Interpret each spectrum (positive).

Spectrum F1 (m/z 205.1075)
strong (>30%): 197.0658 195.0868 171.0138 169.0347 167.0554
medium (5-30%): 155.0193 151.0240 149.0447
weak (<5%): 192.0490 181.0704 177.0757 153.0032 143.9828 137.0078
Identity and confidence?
Precursor loses C4H8 to 149.0447. Small ions: 149.0447 C5H9O5+. No confident formula. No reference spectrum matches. Retention time: 4.5 min.

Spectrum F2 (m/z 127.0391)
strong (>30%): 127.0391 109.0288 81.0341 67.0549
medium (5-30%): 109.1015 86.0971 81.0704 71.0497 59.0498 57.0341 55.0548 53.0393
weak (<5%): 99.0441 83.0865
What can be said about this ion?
Precursor loses H2O to 109.0288, CH2O2 to 81.0341, C2H2O3 to 53.0393. Composition C6H7O3+; not identified further. This scan alone may not settle the call. Confidence 0.97. Retention time: 4.1 min.

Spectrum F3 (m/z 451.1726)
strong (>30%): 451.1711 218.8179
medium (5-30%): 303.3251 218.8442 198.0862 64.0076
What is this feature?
Best ion formula, uncertain: C24H28NaO7+. This ion alone may not settle the call. Retention time: 5.4 min.

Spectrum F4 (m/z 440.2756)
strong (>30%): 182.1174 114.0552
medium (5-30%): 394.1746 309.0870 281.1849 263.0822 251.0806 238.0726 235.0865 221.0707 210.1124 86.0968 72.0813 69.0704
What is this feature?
Ion C22H38N3O6+, likely [M+H]+ of C22H37N3O6; structure open. Likely class: Carboxylic acids and derivatives. This scan alone may not settle the call. Confidence 0.87. Retention time: 4.5 min.

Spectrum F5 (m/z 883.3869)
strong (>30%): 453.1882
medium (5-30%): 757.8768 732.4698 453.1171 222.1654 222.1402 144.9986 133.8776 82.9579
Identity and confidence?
Best ion formula, uncertain: C48H60NaO14+. Confidence 0.88. Retention time: 4.9 min.

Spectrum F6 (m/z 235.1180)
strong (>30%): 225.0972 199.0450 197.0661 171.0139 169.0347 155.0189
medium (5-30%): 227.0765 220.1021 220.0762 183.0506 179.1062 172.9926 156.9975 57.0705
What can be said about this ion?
No confident formula. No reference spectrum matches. Retention time: 4.1 min.

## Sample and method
The study covers: Botrytis cinerea, Bacillus subtilis
Acquired on: Q Exactive HF
Sample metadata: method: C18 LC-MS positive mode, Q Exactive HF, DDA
Title: Botrytis-Bacillus - Interaction
